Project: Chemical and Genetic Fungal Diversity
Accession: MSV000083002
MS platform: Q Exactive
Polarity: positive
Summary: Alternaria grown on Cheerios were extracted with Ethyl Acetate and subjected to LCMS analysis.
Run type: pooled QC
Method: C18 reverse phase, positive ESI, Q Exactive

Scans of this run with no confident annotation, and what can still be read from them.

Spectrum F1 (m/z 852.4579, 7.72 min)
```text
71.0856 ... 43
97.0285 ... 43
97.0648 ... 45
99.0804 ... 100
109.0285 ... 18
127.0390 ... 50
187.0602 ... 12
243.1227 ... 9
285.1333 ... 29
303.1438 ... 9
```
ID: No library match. No formula scored well. By mass alone: 127.0390 C6H7O3+, 109.0285 C6H5O2+, 99.0804 C6H11O+, 97.0648 C6H9O+, 97.0285 C5H5O2+, 71.0856 C5H11+.

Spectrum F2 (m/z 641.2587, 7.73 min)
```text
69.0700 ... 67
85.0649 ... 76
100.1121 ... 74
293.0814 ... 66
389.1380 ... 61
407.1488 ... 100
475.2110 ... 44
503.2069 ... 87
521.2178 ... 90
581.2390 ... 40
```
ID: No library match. No formula scored well. Losses from the precursor: C2H4O2 to 581.2390. By mass alone: 100.1121 C6H14N+, 85.0649 C5H9O+, 69.0700 C5H9+.

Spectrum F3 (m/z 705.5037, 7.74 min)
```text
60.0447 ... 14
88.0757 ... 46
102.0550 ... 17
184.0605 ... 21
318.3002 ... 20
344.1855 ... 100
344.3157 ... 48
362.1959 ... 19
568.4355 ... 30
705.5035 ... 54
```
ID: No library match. Candidate ion formulas, none certain: C40H69N2O8+ 0.22. By mass alone: 102.0550 C4H8NO2+, 88.0757 C4H10NO+, 60.0447 C2H6NO+.

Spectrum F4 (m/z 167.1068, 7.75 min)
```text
79.0543 ... 8 = C6H7+ loss of C4H8O2
81.0700 ... 4 = C6H9+ loss of C4H6O2
84.9597 ... 11
93.0699 ... 6 = C7H9+ loss of C3H6O2
97.0649 ... 5 = C6H9O+ loss of C4H6O
111.0441 ... 5 = C6H7O2+ loss of C4H8
121.1012 ... 9 = C9H13+ loss of CH2O2
125.0598 ... 11 = C7H9O2+ loss of C3H6
149.0962 ... 4 = C10H13O+ loss of H2O
167.1067 ... 100 = precursor
```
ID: Likely formula C10H14O2 ([M+H]+, ion C10H15O2+).
Chance of each structure for C10H14O2 [M+H]+: Perillic acid, C=C(C)C1CC=C(C(=O)O)CC1, p=0.20; myrtenic acid, CC1(C)C2CC=C(C(=O)O)C1C2, p=0.06; not listed, p=0.74

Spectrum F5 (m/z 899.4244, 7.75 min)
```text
71.0856 ... 25 = C5H11+
81.0335 ... 7 = C5H5O+
97.0285 ... 6 = C5H5O2+
99.0805 ... 28 = C6H11O+
109.0285 ... 27 = C6H5O2+
127.0390 ... 15 = C6H7O3+
169.0496 ... 4 = C8H9O4+
767.3446 ... 10 = C36H56NaO16+
839.4017 ... 7 = C40H64NaO17+ loss of C2H4O2
899.4235 ... 100 = precursor
```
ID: Ion formula probably C42H68NaO19+.

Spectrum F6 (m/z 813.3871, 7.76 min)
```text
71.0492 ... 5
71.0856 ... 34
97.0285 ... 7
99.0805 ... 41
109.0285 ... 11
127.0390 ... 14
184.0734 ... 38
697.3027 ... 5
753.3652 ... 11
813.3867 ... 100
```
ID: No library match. No formula scored well. Losses from the precursor: C2H4O2 to 753.3652. By mass alone: 127.0390 C6H7O3+, 109.0285 C6H5O2+, 99.0805 C6H11O+, 97.0285 C5H5O2+, 71.0856 C5H11+, 71.0492 C4H7O+.

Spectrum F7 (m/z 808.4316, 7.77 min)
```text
71.0492 ... 11 = C4H7O+
71.0856 ... 44 = C5H11+
81.0335 ... 5 = C5H5O+
99.0805 ... 100 = C6H11O+
100.0838 ... 4
109.0285 ... 19 = C6H5O2+
127.0390 ... 22 = C6H7O3+
184.0735 ... 4
257.1021 ... 4
285.1333 ... 23 = C14H21O6+
```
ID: Likely formula C38H62O17 ([M+NH4]+, ion C38H66NO17+).

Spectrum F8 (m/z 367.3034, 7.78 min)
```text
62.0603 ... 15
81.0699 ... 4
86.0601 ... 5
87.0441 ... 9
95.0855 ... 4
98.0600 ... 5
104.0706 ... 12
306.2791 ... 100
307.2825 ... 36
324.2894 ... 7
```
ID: Ion formula probably C22H40NO3+. The selected precursor is its M+1 isotope peak.

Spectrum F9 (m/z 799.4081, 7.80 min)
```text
69.0337 ... 6 = C4H5O+
71.0856 ... 29 = C5H11+
97.0285 ... 7 = C5H5O2+
99.0805 ... 39 = C6H11O+
127.0390 ... 11 = C6H7O3+
145.0496 ... 5 = C6H9O4+
184.0735 ... 5 = C9H12O4+•
683.3228 ... 10 = C32H52NaO14+
739.3870 ... 8 = C36H60NaO14+ loss of C2H4O2
799.4077 ... 100 = precursor
```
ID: Likely formula C38H64O16 ([M+Na]+, ion C38H64NaO16+).

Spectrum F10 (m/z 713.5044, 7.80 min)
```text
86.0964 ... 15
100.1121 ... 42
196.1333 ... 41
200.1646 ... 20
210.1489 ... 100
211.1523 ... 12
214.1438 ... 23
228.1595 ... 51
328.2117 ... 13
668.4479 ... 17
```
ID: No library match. No formula scored well. Losses from the precursor: C2H7N to 668.4479. By mass alone: 100.1121 C6H14N+, 86.0964 C5H12N+.

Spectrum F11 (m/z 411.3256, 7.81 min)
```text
57.0702 ... 20 = C4H9+
69.0700 ... 100 = C5H9+
83.0856 ... 30 = C6H11+
182.1177 ... 47
214.1075 ... 73
251.1794 ... 17 = C19H23+
269.1896 ... 19 = C19H25O+
393.3161 ... 38 = C28H41O+ loss of H2O
394.2736 ... 23
411.3227 ... 47 = precursor
```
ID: Composition C28H43O2+; not identified further. This scan alone may not settle the call.

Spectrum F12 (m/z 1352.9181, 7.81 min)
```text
100.1119 ... 25 = C6H14N+
196.1331 ... 42 = C11H18NO2+
200.1643 ... 16 = C11H22NO2+
210.1486 ... 100 = C12H20NO2+
214.1434 ... 23 = C11H20NO3+
228.1591 ... 46 = C12H22NO3+
328.2112 ... 14 = C17H30NO5+
541.3479 ... 11
668.4467 ... 72
669.4499 ... 10
```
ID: Tentatively CCC(C)C1C(=O)OC(C(C)C)C(=O)N(C)C(CC(C)C)C(=O)OC(C(C)C)C(=O)N(C)C(C(C)C)C(=O)OC(C(C)C)C(=O)N1C or a related isomer (C35H61N3O9, [2M+NH4]+). Likely class: Peptidomimetics. Another ion of the same compound would help confirm this.

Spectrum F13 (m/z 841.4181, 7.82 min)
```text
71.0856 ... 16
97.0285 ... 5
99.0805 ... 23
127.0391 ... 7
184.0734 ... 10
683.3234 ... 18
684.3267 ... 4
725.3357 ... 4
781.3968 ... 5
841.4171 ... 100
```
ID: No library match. No formula scored well. Losses from the precursor: C2H4O2 to 781.3968. By mass alone: 127.0391 C6H7O3+, 99.0805 C6H11O+, 97.0285 C5H5O2+, 71.0856 C5H11+.

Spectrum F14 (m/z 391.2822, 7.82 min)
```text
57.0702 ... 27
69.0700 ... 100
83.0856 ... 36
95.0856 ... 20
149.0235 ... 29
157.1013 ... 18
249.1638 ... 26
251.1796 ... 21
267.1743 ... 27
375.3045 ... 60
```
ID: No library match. No formula scored well. By mass alone: 157.1013 C12H13+, 95.0856 C7H11+, 83.0856 C6H11+, 69.0700 C5H9+, 57.0702 C4H9+.

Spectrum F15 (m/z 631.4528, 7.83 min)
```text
67.0544 ... 4 = C5H7+
81.0699 ... 5 = C6H9+
95.0856 ... 5 = C7H11+
275.0917 ... 3
335.2198 ... 5 = C18H32NaO4+
337.2344 ... 5 = C18H34NaO4+
353.2297 ... 42 = C18H34NaO5+
354.2331 ... 4
613.4404 ... 3
631.4545 ... 100 = precursor
```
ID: Likely formula C36H64O7 ([M+Na]+, ion C36H64NaO7+). This scan alone may not settle the call.
